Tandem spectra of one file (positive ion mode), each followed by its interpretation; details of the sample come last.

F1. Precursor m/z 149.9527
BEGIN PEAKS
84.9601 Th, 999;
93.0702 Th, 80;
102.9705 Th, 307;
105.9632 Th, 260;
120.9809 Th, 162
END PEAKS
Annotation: Reads as inorganic or metal-containing ion. (p = 0.80). Observed at 1278 s.

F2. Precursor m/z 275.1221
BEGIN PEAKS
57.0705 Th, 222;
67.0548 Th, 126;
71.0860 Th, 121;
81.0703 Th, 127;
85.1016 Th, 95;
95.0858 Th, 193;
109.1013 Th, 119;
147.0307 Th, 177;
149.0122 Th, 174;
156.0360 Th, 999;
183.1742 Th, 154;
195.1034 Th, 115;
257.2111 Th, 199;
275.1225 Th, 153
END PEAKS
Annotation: Fragments with one fitting formula: 109.1013 C8H13+, 95.0858 C7H11+, 81.0703 C6H9+, 71.0860 C5H11+, 67.0548 C5H7+, 57.0705 C4H9+. Formula candidates: C15H19N2OS+ (63% of fragment height). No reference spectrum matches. Observed at 1272 s.

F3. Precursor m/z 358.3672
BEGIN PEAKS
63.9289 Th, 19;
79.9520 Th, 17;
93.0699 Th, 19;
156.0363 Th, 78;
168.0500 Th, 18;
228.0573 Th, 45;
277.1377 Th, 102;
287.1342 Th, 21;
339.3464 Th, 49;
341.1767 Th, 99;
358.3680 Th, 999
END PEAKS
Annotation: Ion formula probably C22H48NO2+. This scan alone may not settle the call. Observed at 1287 s.

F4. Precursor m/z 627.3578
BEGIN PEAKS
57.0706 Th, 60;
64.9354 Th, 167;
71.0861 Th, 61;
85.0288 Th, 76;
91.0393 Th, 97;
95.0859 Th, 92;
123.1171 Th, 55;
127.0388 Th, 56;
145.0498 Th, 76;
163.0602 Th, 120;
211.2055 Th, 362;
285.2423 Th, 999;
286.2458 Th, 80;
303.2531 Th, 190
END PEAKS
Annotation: Ion formula probably C29H55O14+. Observed at 1285 s.
Peak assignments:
57.0706: C4H9+
71.0861: C5H11+
85.0288: C4H5O2+
91.0393: C3H7O3+
95.0859: C7H11+
123.1171: C9H15+
127.0388: C6H7O3+
145.0498: C6H9O4+
163.0602: C6H11O5+
211.2055: C14H27O+
285.2423: C17H33O3+
303.2531: C17H35O4+

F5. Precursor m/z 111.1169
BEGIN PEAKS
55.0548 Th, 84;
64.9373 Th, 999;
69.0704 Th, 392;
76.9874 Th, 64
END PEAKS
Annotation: Ion formula C8H15+; adduct and structure open. Some main peaks are unassigned, so the spectrum may be mixed. Observed at 1273 s.

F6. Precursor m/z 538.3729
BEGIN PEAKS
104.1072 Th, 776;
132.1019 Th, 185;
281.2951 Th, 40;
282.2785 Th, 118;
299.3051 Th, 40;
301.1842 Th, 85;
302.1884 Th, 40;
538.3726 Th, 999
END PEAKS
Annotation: Fragments with one fitting formula: 132.1019 C6H14NO2+, 104.1072 C5H14NO+. Often a marker: 104.1072 (choline); isomers are possible. Formula: undetermined. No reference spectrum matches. Observed at 1287 s.

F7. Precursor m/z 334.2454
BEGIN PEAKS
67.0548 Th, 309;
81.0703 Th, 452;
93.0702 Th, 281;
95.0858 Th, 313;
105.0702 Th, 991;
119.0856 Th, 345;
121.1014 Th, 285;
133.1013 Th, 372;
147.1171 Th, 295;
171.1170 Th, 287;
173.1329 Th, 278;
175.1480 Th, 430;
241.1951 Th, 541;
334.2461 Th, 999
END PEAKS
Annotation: Ion formula C21H33O3+; adduct and structure open. What was isolated is the M+1 isotope of that ion. (p = 0.90). Observed at 1286 s.

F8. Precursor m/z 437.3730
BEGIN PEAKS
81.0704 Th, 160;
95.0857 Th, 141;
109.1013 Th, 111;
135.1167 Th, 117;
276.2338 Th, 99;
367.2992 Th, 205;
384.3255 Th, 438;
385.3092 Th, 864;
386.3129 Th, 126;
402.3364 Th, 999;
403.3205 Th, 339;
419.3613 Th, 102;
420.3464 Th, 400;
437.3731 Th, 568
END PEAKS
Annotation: Mass differences fit NH3 to 420.3464, H2O + NH3 to 402.3364. Fragments with one fitting formula: 135.1167 C10H15+, 109.1013 C8H13+, 95.0857 C7H11+, 81.0704 C6H9+. Formula: undetermined. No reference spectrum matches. Observed at 1282 s.

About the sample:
Sample origin: Pavona decussata
MS platform: ThermoTM Q-ExactiveTM mass spectrometer
Preparation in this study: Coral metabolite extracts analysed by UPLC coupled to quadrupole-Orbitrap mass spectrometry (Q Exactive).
Material: coral
Data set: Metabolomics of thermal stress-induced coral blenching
